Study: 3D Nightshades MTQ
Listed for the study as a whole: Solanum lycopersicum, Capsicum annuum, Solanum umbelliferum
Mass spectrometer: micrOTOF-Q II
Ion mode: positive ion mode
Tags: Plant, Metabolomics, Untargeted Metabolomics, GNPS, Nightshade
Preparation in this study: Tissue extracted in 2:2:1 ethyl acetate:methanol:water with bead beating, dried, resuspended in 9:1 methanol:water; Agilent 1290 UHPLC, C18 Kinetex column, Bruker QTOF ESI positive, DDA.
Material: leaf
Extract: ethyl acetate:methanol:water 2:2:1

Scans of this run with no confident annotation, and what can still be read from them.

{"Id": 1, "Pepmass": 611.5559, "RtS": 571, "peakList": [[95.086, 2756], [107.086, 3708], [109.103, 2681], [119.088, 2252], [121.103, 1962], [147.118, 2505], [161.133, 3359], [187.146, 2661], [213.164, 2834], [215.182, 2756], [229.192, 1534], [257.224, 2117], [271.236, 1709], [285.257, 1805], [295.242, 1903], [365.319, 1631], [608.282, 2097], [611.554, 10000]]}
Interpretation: Fragments with one fitting formula: 121.103 C9H13+, 109.103 C8H13+.

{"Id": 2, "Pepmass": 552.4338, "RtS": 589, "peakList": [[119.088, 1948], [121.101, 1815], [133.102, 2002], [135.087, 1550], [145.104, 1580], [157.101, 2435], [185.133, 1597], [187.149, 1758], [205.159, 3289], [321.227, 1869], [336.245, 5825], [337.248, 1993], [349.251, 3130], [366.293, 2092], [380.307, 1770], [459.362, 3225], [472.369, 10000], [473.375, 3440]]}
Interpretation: No annotation.

{"Id": 3, "Pepmass": 887.5663, "RtS": 599, "peakList": [[459.221, 2201], [460.226, 893], [473.235, 3750], [474.240, 1763], [487.249, 2310], [488.252, 803], [515.245, 6748], [516.249, 2126], [533.257, 1285, "C33H33N4O3+"], [547.271, 1654, "C34H35N4O3+"], [548.282, 693], [575.266, 10000, "C35H35N4O4+"], [576.270, 3113], [577.276, 800], [592.273, 1614, "C37H38NO6+"], [593.277, 2302, "C35H37N4O5+"], [869.560, 1230, "C55H73N4O5+ (H2O lost)"], [887.573, 3059, "C55H75N4O6+ precursor"]]}
Interpretation: Best ion formula, uncertain: C55H75N4O6+.

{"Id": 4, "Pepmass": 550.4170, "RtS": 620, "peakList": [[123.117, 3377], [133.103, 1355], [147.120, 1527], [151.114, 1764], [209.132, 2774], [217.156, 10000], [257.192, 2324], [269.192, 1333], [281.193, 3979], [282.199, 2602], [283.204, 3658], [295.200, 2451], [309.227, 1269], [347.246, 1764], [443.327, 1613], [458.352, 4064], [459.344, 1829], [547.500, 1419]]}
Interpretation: Fragments with one fitting formula: 151.114 C10H15O+.

{"Id": 5, "Pepmass": 885.5564, "RtS": 626, "peakList": [[459.221, 616], [460.227, 339], [461.234, 266], [473.233, 879], [474.238, 226], [487.249, 450], [488.254, 183], [503.244, 111], [515.246, 1158], [516.249, 338], [547.266, 385, "C35H35N2O4+"], [575.266, 1776, "C35H35N4O4+"], [576.268, 548], [593.279, 134, "C35H37N4O5+"], [825.537, 1121, "C53H69N4O4+ (C2H4O2 lost)"], [826.542, 565], [827.544, 175], [885.562, 10000, "C55H73N4O6+ precursor"]]}
Interpretation: Best ion formula, uncertain: C55H73N4O6+.

{"Id": 6, "Pepmass": 709.4780, "RtS": 630, "peakList": [[109.106, 783], [110.107, 947], [123.122, 820], [133.104, 692, "C10H13+"], [134.984, 874], [245.195, 710], [313.279, 911, "C19H37O3+"], [430.227, 856], [453.234, 1766], [575.503, 10000], [576.516, 3479], [577.513, 929], [595.467, 892], [597.485, 6538], [598.489, 3989], [599.488, 1038], [616.504, 692], [709.472, 1603]]}
Interpretation: Likely CCCCCC=CCC=CCCCCCCCC(=O)OC(COC(=O)CCCCCCCCCCCCCCC)COP(=O)(O)OC or a close isomer (C38H71O8P, [M+Na]+).
Possible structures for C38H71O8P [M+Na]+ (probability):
  0.31 CCCCCC=CCC=CCCCCCCCC(=O)OC(COC(=O)CCCCCCCCCCCCCCC)COP(=O)(O)OC
  0.08 CCCC=CCC=CCCCCCCCC(=O)OC(COC(=O)CCCCCCCCCCCCCCCCC)COP(=O)(O)OC
  0.08 CCCCCC=CCC=CCCCCCCCCCC(=O)OC(COC(=O)CCCCCCCCCCCCC)COP(=O)(O)OC
  0.06 CCCCCC=CCC=CCCCCCCCCCCCC(=O)OC(COC(=O)CCCCCCCCCCC)COP(=O)(O)OC
  0.06 CCCCCCC=CCC=CCCCCCCCC(=O)OC(COC(=O)CCCCCCCCCCCCCC)COP(=O)(O)OC
  0.41 something else

{"Id": 7, "Pepmass": 901.5407, "RtS": 638, "peakList": [[473.199, 938], [499.216, 717], [500.204, 880], [517.218, 1541, "C33H29N2O4+"], [529.224, 1174], [535.229, 750, "C33H31N2O5+"], [545.216, 9233], [546.220, 2128], [547.222, 815], [562.217, 758], [563.226, 1915], [573.214, 4507, "C34H29N4O5+"], [574.208, 1622], [595.257, 1052, "C34H35N4O6+"], [605.239, 10000], [606.246, 3406, "C37H36NO7+"], [607.243, 1116], [623.247, 3350, "C35H35N4O7+"]]}
Interpretation: Best ion formula, uncertain: C55H73N4O7+.
Possible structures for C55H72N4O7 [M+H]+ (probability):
  0.43 C=Cc1c(C)c2cc3nc(c4c5[nH]c(cc6nc(cc1[nH]2)C(C=O)=C6CC)c(C)c5C(=O)C4(O)C(=O)OC)C(CCC(=O)OCC=C(C)CCCC(C)CCCC(C)CCCC(C)C)C3C
  0.57 something else

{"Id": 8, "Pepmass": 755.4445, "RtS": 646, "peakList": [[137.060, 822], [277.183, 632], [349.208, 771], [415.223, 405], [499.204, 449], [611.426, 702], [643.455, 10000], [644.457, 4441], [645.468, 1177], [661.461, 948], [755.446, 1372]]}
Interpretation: Not annotated.

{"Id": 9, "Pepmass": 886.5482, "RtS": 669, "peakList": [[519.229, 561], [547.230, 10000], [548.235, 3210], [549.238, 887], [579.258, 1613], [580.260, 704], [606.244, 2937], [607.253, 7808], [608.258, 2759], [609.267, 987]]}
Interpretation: Best ion formula, uncertain: C55H73N4O6+. The selected precursor is its M+1 isotope peak.
